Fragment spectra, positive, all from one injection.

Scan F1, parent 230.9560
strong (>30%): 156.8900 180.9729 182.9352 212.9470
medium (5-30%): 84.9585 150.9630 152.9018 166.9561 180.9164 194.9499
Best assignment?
Reads as inorganic or metal-containing ion. RT = 21.6 min

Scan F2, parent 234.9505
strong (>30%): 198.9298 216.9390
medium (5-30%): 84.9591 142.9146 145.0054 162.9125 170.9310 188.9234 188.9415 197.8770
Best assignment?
Precursor loses H2O to 216.9390, 2 H2O to 198.9298. RT = 21.6 min

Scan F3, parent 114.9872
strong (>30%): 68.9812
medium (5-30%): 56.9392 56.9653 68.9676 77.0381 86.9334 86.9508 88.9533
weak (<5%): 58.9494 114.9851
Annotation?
Reads as inorganic or metal-containing ion. RT = 21.6 min

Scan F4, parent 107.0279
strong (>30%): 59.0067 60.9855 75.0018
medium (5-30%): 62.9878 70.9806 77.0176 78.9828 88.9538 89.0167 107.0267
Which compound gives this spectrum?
Precursor loses H2O to 89.0167, CH2O to 77.0176, CH4O to 75.0018, C2H6O to 60.9855. RT = 21.6 min

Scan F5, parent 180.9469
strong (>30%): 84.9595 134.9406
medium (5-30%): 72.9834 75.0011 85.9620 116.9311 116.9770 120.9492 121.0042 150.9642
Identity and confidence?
Reads as inorganic or metal-containing ion. RT = 21.6 min

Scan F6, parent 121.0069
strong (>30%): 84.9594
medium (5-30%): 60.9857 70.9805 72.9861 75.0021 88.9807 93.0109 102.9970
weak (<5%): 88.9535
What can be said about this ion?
Reads as inorganic or metal-containing ion. RT = 21.7 min

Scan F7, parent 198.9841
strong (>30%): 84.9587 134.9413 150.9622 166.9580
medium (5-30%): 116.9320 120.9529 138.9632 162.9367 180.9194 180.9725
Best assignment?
Reads as inorganic or metal-containing ion. RT = 21.7 min

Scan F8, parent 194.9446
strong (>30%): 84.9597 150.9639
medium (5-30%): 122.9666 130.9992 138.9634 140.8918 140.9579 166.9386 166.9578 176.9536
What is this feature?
Reads as inorganic or metal-containing ion. RT = 21.8 min

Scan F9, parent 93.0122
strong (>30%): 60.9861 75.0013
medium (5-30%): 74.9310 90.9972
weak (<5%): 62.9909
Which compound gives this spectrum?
Ion CH5N2OS+, likely [M+H]+ of CH4N2OS; structure open. RT = 21.8 min.
Structure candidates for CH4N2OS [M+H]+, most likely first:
7% hydroxythiourea, NC(=S)NO
7% diazenyl-methyl-oxidosulfanium, C[S+]([O-])N=N
4% hydroxy (1E)-N-aminomethanimidothioate, NN=CSO
3% hydroxy carbamimidothioate, N=C(N)SO
3% methoxysulfanyldiazene, COSN=N
76% other

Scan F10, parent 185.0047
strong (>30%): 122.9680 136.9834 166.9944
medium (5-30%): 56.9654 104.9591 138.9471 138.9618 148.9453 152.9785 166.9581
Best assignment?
Reads as inorganic or metal-containing ion. RT = 21.8 min

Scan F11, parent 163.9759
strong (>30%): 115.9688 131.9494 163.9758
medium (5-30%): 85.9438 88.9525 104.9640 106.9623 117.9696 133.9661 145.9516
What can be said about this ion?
Reads as inorganic or metal-containing ion. RT = 21.8 min

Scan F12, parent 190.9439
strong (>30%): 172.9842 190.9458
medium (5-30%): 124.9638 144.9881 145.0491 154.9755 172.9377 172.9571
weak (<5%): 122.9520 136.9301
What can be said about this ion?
Reads as inorganic or metal-containing ion. RT = 21.8 min

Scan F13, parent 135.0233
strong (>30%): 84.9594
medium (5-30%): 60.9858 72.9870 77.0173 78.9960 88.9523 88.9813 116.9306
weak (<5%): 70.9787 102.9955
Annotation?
Reads as inorganic or metal-containing ion. RT = 21.8 min

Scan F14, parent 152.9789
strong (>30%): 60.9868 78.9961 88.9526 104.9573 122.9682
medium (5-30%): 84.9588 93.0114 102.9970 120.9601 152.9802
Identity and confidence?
Reads as inorganic or metal-containing ion. RT = 21.8 min

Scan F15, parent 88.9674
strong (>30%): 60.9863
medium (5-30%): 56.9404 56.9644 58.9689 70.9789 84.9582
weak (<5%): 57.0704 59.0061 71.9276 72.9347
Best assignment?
Reads as inorganic or metal-containing ion. RT = 21.8 min

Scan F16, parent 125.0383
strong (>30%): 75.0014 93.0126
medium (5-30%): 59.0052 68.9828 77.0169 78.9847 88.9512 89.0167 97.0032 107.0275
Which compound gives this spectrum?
Reads as aluminium adduct ion (AlC2H10O4+). RT = 21.9 min

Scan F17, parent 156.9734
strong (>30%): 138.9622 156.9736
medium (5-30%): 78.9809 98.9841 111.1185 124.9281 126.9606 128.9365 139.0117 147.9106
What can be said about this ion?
Reads as inorganic or metal-containing ion. This scan alone may not settle the call. RT = 21.9 min

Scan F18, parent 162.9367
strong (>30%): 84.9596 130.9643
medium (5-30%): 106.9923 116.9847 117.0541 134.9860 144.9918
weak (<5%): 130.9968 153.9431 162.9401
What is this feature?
Reads as inorganic or metal-containing ion. RT = 21.9 min

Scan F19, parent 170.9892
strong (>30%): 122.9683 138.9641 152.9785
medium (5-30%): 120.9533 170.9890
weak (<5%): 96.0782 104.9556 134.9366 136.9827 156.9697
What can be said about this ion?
Reads as inorganic or metal-containing ion. RT = 21.9 min

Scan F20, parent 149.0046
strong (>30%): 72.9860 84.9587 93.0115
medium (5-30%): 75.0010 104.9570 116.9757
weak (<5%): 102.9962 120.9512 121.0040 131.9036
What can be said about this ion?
Reads as inorganic or metal-containing ion. RT = 21.9 min

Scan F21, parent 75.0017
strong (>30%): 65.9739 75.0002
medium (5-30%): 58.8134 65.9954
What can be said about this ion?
Reads as inorganic or metal-containing ion. This scan alone may not settle the call. RT = 21.9 min

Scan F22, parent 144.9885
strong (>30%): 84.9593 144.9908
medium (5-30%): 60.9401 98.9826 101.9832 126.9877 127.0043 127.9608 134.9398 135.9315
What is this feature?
Reads as inorganic or metal-containing ion. RT = 22.0 min

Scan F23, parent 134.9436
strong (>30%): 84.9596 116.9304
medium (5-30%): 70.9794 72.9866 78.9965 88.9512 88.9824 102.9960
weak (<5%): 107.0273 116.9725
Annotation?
Reads as inorganic or metal-containing ion. RT = 22.0 min

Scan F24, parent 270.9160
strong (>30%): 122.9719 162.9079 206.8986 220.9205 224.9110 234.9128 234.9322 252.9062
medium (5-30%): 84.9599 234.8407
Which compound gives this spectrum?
Reads as inorganic or metal-containing ion. This scan alone may not settle the call. RT = 22.0 min

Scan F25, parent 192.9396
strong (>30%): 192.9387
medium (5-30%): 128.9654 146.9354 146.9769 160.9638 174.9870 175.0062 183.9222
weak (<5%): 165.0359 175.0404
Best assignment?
Reads as inorganic or metal-containing ion. This scan alone may not settle the call. RT = 22.0 min

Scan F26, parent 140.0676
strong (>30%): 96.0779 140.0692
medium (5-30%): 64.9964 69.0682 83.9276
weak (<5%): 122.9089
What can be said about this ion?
Ion formula probably C5H11NNaO2+. RT = 22.0 min.
Assigned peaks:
96.0779 = C4H11NNa+ (loss of CO2)
Structure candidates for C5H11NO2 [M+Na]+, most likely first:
12% tert-butylcarbamic acid, CC(C)(C)NC(=O)O
3% 2-methyl-3-nitrobutane, CC(C)C(C)[N+](=O)[O-]
85% other

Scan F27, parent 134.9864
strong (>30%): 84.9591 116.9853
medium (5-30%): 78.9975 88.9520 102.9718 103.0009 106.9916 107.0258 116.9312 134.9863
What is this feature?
Reads as inorganic or metal-containing ion. RT = 22.0 min

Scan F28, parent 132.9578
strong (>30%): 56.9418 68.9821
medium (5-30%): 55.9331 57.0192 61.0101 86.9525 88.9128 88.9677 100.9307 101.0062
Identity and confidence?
Reads as inorganic or metal-containing ion. RT = 22.1 min

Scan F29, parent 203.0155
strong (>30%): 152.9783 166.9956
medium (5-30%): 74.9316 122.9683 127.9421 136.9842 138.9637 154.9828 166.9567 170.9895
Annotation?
Reads as inorganic or metal-containing ion. RT = 22.1 min

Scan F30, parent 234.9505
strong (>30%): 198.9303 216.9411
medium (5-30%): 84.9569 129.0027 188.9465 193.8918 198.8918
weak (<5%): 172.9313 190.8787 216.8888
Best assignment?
Reads as inorganic or metal-containing ion. This scan alone may not settle the call. RT = 22.1 min

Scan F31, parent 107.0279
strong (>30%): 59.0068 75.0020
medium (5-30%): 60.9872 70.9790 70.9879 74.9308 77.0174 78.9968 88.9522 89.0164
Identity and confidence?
Precursor loses H2O to 89.0164, C2H4 to 78.9968, CH2O to 77.0174, CH4O to 75.0020. RT = 22.2 min

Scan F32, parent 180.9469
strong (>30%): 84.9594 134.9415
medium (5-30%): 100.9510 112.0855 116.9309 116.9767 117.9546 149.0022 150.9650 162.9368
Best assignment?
Reads as inorganic or metal-containing ion. RT = 22.2 min

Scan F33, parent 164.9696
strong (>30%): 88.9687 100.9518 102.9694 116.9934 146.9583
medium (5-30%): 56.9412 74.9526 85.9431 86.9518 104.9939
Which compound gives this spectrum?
Reads as inorganic or metal-containing ion. RT = 22.2 min

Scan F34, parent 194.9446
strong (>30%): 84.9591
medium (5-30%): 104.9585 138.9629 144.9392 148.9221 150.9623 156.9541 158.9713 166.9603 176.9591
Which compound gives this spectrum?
Reads as inorganic or metal-containing ion. RT = 22.2 min

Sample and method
Organism: Mus musculus
MS platform: 6545 Q-TOF LC/MS
Sample metadata: latitude and longitude as deposited: 40.00 N, 83.02 W; extract: chloroform-methanol-water (1:3:1); treatment: sham (no EV treatment); health: ARDS model; material: bronchoalveolar lavage fluid
Data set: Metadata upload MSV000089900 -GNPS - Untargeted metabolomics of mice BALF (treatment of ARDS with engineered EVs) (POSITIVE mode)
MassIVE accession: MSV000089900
